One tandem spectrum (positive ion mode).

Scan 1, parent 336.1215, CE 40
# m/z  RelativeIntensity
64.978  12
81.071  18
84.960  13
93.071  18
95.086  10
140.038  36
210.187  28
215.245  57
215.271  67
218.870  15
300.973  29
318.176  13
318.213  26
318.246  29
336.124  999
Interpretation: By mass alone: 95.086 C7H11+, 93.071 C7H9+, 81.071 C6H9+. Formula: undetermined. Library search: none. The spectrum may be mixed. Retention time: 6.5 min.

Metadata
Source: Triticum aestivum
Instrument: Thermo Q Exactive HF-X Orbitrap
Run details: method: positive polarity, C18; material: grain; strain: Zhoumai 22; extract: 80% methanol; cultivar: ZM22; sample source: wheat grains
Dataset: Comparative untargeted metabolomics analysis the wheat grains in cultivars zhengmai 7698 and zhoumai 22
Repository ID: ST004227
